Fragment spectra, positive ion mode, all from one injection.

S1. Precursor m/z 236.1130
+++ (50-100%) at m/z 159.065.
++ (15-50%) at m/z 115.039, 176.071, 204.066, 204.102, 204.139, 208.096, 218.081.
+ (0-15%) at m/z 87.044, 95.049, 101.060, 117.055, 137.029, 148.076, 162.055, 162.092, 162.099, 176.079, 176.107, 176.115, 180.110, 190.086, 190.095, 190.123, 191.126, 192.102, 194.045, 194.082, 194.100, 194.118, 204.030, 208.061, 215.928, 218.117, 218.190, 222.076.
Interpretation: Ion formula probably C9H18NO6+. Observed at 12.7 min.

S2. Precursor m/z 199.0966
+++ (50-100%) at m/z 149.096, 167.107.
++ (15-50%) at m/z 107.086 [C8H11+ loss of C2H4O4], 121.101 [C9H13+ loss of CH2O4], 125.060 [C7H9O2+ loss of C3H6O2], 125.096 [C8H13O+ loss of C2H2O3], 139.076 [C8H11O2+ loss of C2H4O2], 167.070 [C9H11O3+ loss of CH4O].
+ (0-15%) at m/z 69.070 [C5H9+], 79.054 [C6H7+], 81.070 [C6H9+], 85.028 [C4H5O2+], 91.054 [C7H7+], 93.070 [C7H9+], 97.065 [C6H9O+], 105.070 [C8H9+ loss of C2H6O4], 109.065 [C7H9O+ loss of C3H6O3], 111.044 [C6H7O2+ loss of C4H8O2], 111.081 [C7H11O+ loss of C3H4O3], 111.117 [C8H15+ loss of C2O4], 121.065 [C8H9O+ loss of C2H6O3], 123.081 [C8H11O+ loss of C2H4O3], 124.076, 125.079, 129.091 [C7H13O2+ loss of C3H2O2], 131.086, 139.039 [C7H7O3+ loss of C3H8O], 139.095, 139.112, 141.055 [C7H9O3+ loss of C3H6O], 149.060 [C9H9O2+ loss of CH6O2], 153.091 [C9H13O2+ loss of CH2O2], 181.086 [C10H13O3+ loss of H2O], 181.122, 185.081 [C9H13O4+ loss of CH2], 199.097 [C10H15O4+ (precursor)].
Interpretation: Composition C10H15O4+; not identified further. Confidence 1.00. Observed at 12.7 min.

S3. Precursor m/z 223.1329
+++ (50-100%) at m/z 149.023, 205.123 [C13H17O2+ loss of H2O], 223.133 [C13H19O3+ (precursor)].
++ (15-50%) at m/z 123.080 [C8H11O+], 135.081 [C9H11O+ loss of C4H8O2], 137.096 [C9H13O+ loss of C4H6O2], 163.075 [C10H11O2+ loss of C3H8O], 163.112 [C11H15O+ loss of C2H4O2], 165.091 [C10H13O2+ loss of C3H6O], 177.055, 177.091 [C11H13O2+ loss of C2H6O], 177.128 [C12H17O+ loss of CH2O2], 205.087.
+ (0-15%) at m/z 93.070 [C7H9+], 107.086 [C8H11+], 109.065 [C7H9O+], 109.101 [C8H13+], 111.081 [C7H11O+], 119.086 [C9H11+], 121.065 [C8H9O+], 121.101 [C9H13+], 125.096 [C8H13O+ loss of C5H6O2], 135.117 [C10H15+ loss of C3H4O3], 145.101 [C11H13+ loss of C2H6O3], 147.081 [C10H11O+ loss of C3H8O2], 149.060 [C9H9O2+ loss of C4H10O], 149.096 [C10H13O+ loss of C3H6O2], 159.081 [C11H11O+ loss of C2H8O2], 159.117 [C12H15+ loss of CH2O2 + H2O], 181.086 [C10H13O3+ loss of C3H6], 181.123 [C11H17O2+ loss of C2H2O], 187.112 [C13H15O+ loss of 2 H2O], 191.034, 191.070, 195.102 [C11H15O3+ loss of C2H4], 205.051.
Interpretation: C13H19O3+; most likely C13H18O3 as [M+H]+. No structure assigned. Confidence 0.76. Observed at 12.8 min.

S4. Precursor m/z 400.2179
+++ (50-100%) at m/z 117.055 [C5H9O3+].
+ (0-15%) at m/z 59.049 [C3H7O+], 161.081 [C7H13O4+], 190.159, 249.133 [C11H21O6+], 287.091, 287.128, 290.103, 305.102, 305.138, 308.114, 319.118, 322.130, 336.109, 337.129, 340.139, 350.122, 364.146, 365.123, 365.161, 368.134, 382.152, 382.186, 383.133, 383.169, 383.192, 400.216 [C16H34NO10+ (precursor)].
Interpretation: [M+NH4]+ of C16H30O10; a weak lead is COC(=O)COCCOCCOCCOCCOCCOCC(=O)OC or something close to it. A better scan would help confirm this. Confidence 0.50. Observed at 12.8 min.
Chance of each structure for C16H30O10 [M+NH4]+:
  COC(=O)COCCOCCOCCOCCOCCOCC(=O)OC: 0.06
  O=C(O)CCOCCOCCOCCOCCOCCOCCC(=O)O: 0.06
  none of these: 0.88

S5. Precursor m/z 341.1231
+++ (50-100%) at m/z 217.086 [C13H13O3+], 281.115.
++ (15-50%) at m/z 142.086, 149.096 [C10H13O+], 161.096 [C11H13O+], 173.096 [C12H13O+], 175.076 [C11H11O2+], 175.112 [C12H15O+], 189.091 [C12H13O2+], 191.107 [C12H15O2+], 203.071 [C12H11O3+], 203.107 [C13H15O2+], 207.102 [C12H15O3+], 217.122 [C14H17O2+], 219.102 [C13H15O3+], 221.081 [C12H13O4+], 231.065 [C13H11O4+], 231.102 [C14H15O3+], 235.097 [C13H15O4+], 245.081 [C14H13O4+ loss of C2H8O4], 245.118 [C15H17O3+ loss of CH4O5], 249.076 [C13H13O5+ loss of C3H8O3], 249.112 [C14H17O4+ loss of C2H4O4], 263.092 [C14H15O5+ loss of C2H6O3], 263.128 [C15H19O4+ loss of CH2O4], 277.107 [C15H17O5+ loss of CH2O2 + H2O], 277.143, 291.086 [C15H15O6+ loss of CH6O2], 291.122, 295.117 [C15H19O6+ loss of CH2O2], 295.172, 305.103 [C16H17O6+ loss of 2 H2O], 305.139, 309.096, 323.112 [C16H19O7+ loss of H2O], 323.148.
Interpretation: C16H21O8+; most likely C16H20O8 as [M+H]+. No structure assigned. Confidence 0.85. Observed at 12.9 min.

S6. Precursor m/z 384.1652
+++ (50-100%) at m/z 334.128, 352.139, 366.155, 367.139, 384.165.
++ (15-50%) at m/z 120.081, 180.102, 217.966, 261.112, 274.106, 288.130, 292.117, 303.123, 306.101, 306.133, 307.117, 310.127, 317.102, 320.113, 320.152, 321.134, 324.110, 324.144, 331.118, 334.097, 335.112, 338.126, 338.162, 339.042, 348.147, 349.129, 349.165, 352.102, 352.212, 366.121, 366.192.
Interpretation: Composition C18H26NO8+; not identified further. Observed at 12.9 min.

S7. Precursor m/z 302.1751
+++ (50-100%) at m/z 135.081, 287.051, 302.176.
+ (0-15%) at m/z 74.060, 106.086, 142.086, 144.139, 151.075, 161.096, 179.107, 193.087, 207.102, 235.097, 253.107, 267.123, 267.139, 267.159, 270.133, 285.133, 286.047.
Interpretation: By mass alone: 144.139 C8H18NO+, 142.086 C7H12NO2+, 135.081 C9H11O+, 74.060 C3H8NO+. Observed at 13.0 min.

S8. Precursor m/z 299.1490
+++ (50-100%) at m/z 99.044 [C5H7O2+], 183.102 [C10H15O3+], 271.060.
++ (15-50%) at m/z 95.049 [C6H7O+], 99.092, 119.086 [C9H11+], 123.080 [C8H11O+], 147.080 [C10H11O+], 151.076 [C9H11O2+], 153.055 [C8H9O3+], 155.070 [C8H11O3+], 161.060 [C10H9O2+], 161.096 [C11H13O+], 165.091 [C10H13O2+], 167.070 [C9H11O3+], 175.075, 179.070 [C10H11O3+], 189.055, 189.091 [C12H13O2+], 193.086 [C11H13O3+], 203.107 [C13H15O2+ loss of C2H8O4], 207.066, 207.102 [C12H15O3+ loss of C3H8O3], 221.081 [C12H13O4+ loss of C3H10O2], 221.118 [C13H17O3+ loss of C2H6O3], 239.091 [C12H15O5+ loss of C3H8O], 239.107, 249.076, 249.112 [C14H17O4+ loss of CH6O2], 253.107 [C13H17O5+ loss of C2H6O], 263.128 [C15H19O4+ loss of 2 H2O], 267.086, 281.138 [C15H21O5+ loss of H2O].
+ (0-15%) at m/z 203.070 [C12H11O3+ loss of C3H12O3], 231.102 [C14H15O3+ loss of CH8O3], 235.096 [C13H15O4+ loss of C2H8O2].
Interpretation: C15H23O6+; most likely C15H22O6 as [M+H]+. No structure assigned. Confidence 0.85. Observed at 13.0 min.

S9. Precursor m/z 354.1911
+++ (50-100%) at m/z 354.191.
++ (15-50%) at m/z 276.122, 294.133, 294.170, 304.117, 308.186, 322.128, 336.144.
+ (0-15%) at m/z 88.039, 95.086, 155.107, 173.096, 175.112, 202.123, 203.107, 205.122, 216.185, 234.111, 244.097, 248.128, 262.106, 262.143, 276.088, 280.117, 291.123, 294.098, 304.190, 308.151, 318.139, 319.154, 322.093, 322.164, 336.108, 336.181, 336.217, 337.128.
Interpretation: C18H28NO6+; most likely C18H27NO6 as [M+H]+. No structure assigned. Observed at 13.0 min.

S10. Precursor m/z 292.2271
+++ (50-100%) at m/z 292.227 [C18H30NO2+ (precursor)].
++ (15-50%) at m/z 91.054 [C7H7+], 200.165 [C11H22NO2+ loss of C7H8].
+ (0-15%) at m/z 58.066 [C3H8N+], 86.060 [C4H8NO+], 101.060 [C5H9O2+], 120.081 [C8H10N+], 123.080 [C8H11O+], 130.086 [C6H12NO2+], 141.055, 159.066, 161.096 [C11H13O+], 163.039, 186.091, 190.086, 197.081, 204.066, 204.102, 214.086, 218.080, 218.117, 225.076, 229.107, 232.096, 232.117, 232.133, 242.154, 243.123, 246.111, 260.056, 260.091, 260.126, 264.124, 274.106, 274.142, 274.180.
Interpretation: C18H30NO2+; most likely C18H30NO2 as [M]+. No structure assigned. Confidence 0.86. Observed at 13.0 min.
Chance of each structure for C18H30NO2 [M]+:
  C[N+](C)(CCCCCCCCC(=O)O)Cc1ccccc1 (in silico): 0.10
  none of these: 0.90

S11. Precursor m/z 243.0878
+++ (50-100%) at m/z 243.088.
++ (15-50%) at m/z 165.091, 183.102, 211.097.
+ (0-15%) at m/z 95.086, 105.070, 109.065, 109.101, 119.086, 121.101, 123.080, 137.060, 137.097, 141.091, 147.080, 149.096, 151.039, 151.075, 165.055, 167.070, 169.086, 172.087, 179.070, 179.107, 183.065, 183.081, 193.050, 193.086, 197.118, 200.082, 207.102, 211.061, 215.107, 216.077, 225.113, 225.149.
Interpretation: Composition C12H11N4O2+; not identified further. Observed at 13.1 min.

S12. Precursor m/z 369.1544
+++ (50-100%) at m/z 203.107 [C13H15O2+], 231.102 [C14H15O3+], 245.118 [C15H17O3+], 259.097 [C15H15O4+], 273.112 [C16H17O4+ loss of C2H8O4], 291.122 [C16H19O5+ loss of C2H6O3], 305.138 [C17H21O5+ loss of CH2O2 + H2O], 319.117, 333.133 [C18H21O6+ loss of 2 H2O], 337.125, 351.143.
++ (15-50%) at m/z 161.096 [C11H13O+], 173.096 [C12H13O+], 187.076 [C12H11O2+], 189.092 [C12H13O2+], 203.071 [C12H11O3+], 213.091, 217.086 [C13H13O3+], 217.123 [C14H17O2+], 219.101 [C13H15O3+], 227.106 [C15H15O2+], 245.081, 249.113 [C14H17O4+], 259.133 [C16H19O3+], 263.092 [C14H15O5+], 263.128 [C15H19O4+], 277.107 [C15H17O5+ loss of C3H8O3], 287.128 [C17H19O4+ loss of CH6O4], 291.087 [C15H15O6+ loss of C3H10O2], 305.101, 309.096 [C15H17O7+ loss of C3H8O], 309.131, 319.082, 323.112 [C16H19O7+ loss of C2H6O], 323.148, 351.107.
Interpretation: C18H25O8+; most likely C18H24O8 as [M+H]+. No structure assigned. Confidence 0.90. Observed at 13.1 min.

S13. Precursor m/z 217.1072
+++ (50-100%) at m/z 111.044 [C6H7O2+], 125.060 [C7H9O2+ loss of C3H8O3], 143.070 [C7H11O3+ loss of C3H6O2], 153.055 [C8H9O3+ loss of C2H8O2], 173.081 [C8H13O4+ loss of C2H4O], 217.107 [C10H17O5+ (precursor)].
++ (15-50%) at m/z 69.070 [C5H9+], 97.065 [C6H9O+], 107.049 [C7H7O+], 111.117 [C8H15+], 135.044 [C8H7O2+ loss of C2H10O3], 155.070 [C8H11O3+ loss of C2H6O2], 157.086 [C8H13O3+ loss of C2H4O2], 185.081 [C9H13O4+ loss of CH4O].
+ (0-15%) at m/z 55.055 [C4H7+], 79.054 [C6H7+], 83.049 [C5H7O+], 89.060 [C4H9O2+], 101.060 [C5H9O2+], 121.101 [C9H13+ loss of CH4O5], 129.055 [C6H9O3+ loss of C4H8O2], 129.070, 139.075 [C8H11O2+ loss of C2H6O3], 157.065, 157.101, 167.071 [C9H11O3+ loss of CH6O2], 167.107, 171.065 [C8H11O4+ loss of C2H6O], 171.081, 171.117, 175.076, 175.112, 189.055, 189.091, 189.128, 199.097 [C10H15O4+ loss of H2O].
Interpretation: C10H17O5+; most likely C10H16O5 as [M+H]+. No structure assigned. Confidence 0.84. Observed at 13.1 min.

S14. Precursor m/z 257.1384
+++ (50-100%) at m/z 165.091 [C10H13O2+ loss of C3H8O3], 207.102 [C12H15O3+ loss of CH6O2], 257.137 [C13H21O5+ (precursor)].
++ (15-50%) at m/z 95.049 [C6H7O+], 109.065 [C7H9O+], 119.086 [C9H11+], 123.080 [C8H11O+], 137.060 [C8H9O2+], 137.096 [C9H13O+], 147.081 [C10H11O+], 149.060, 151.075 [C9H11O2+], 161.096 [C11H13O+ loss of C2H8O4], 165.055, 179.070 [C10H11O3+ loss of C3H10O2], 179.107 [C11H15O2+ loss of C2H6O3], 181.086 [C10H13O3+ loss of C3H8O2], 189.091 [C12H13O2+ loss of CH8O3], 193.050, 193.086 [C11H13O3+ loss of C2H8O2], 193.122 [C12H17O2+ loss of CH2O2 + H2O], 197.081 [C10H13O4+ loss of C3H8O], 197.117 [C11H17O3+ loss of C2H4O2], 207.065, 221.117 [C13H17O3+ loss of 2 H2O], 225.076, 225.112 [C12H17O4+ loss of CH4O], 239.128 [C13H19O4+ loss of H2O].
+ (0-15%) at m/z 95.086 [C7H11+], 97.065 [C6H9O+], 121.065 [C8H9O+], 155.107 [C9H15O2+], 175.075 [C11H11O2+ loss of C2H10O3], 183.065 [C9H11O4+ loss of C4H10O], 211.060, 211.097 [C11H15O4+ loss of C2H6O].
Interpretation: C13H21O5+; most likely C13H20O5 as [M+H]+. No structure assigned. Confidence 0.86. Observed at 13.1 min.

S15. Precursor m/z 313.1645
+++ (50-100%) at m/z 107.086 [C8H11+], 149.096 [C10H13O+], 175.075, 189.091, 193.086 [C11H13O3+], 203.070, 207.102 [C12H15O3+], 217.086 [C13H13O3+ loss of C3H12O3], 221.081, 235.097 [C13H15O4+ loss of C3H10O2], 249.112 [C14H17O4+ loss of C2H8O2], 253.107 [C13H17O5+ loss of C3H8O], 263.092, 267.123 [C14H19O5+ loss of C2H6O], 277.144 [C16H21O4+ loss of 2 H2O], 281.102, 295.117, 295.154 [C16H23O5+ loss of H2O].
++ (15-50%) at m/z 75.044 [C3H7O2+], 109.065 [C7H9O+], 131.086 [C10H11+], 147.080 [C10H11O+], 149.060 [C9H9O2+], 161.096 [C11H13O+], 165.091 [C10H13O2+], 167.070 [C9H11O3+], 179.070 [C10H11O3+], 179.107 [C11H15O2+], 191.107 [C12H15O2+], 203.107 [C13H15O2+], 217.123 [C14H17O2+ loss of C2H8O4], 221.117 [C13H17O3+ loss of C3H8O3], 235.133 [C14H19O3+ loss of C2H6O3], 245.117 [C15H17O3+ loss of CH8O3], 263.128 [C15H19O4+ loss of CH6O2], 277.107.
Interpretation: C16H25O6+; most likely C16H24O6 as [M+H]+. No structure assigned. Confidence 0.85. Observed at 13.1 min.

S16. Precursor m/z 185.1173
+++ (50-100%) at m/z 125.060 [C7H9O2+ loss of C3H8O].
++ (15-50%) at m/z 97.065 [C6H9O+ loss of C4H8O2], 111.044 [C6H7O2+ loss of C4H10O], 153.055.
+ (0-15%) at m/z 143.070 [C7H11O3+ loss of C3H6], 157.086 [C8H13O3+ loss of C2H4].
Interpretation: C10H17O3+; most likely C10H16O3 as [M+H]+. No structure assigned. Confidence 0.84. Observed at 13.2 min.

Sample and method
Listed for the study as a whole: Synechococcus, environmental samples
Acquired on: Q Exactive HF
Preparation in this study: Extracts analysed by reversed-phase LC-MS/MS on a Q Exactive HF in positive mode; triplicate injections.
Method: positive mode LC-MS/MS, Q Exactive HF
Project: DOM Interlab-LCMS 2021 - Lab24
Tags: InterLab Study, DOM
Accession: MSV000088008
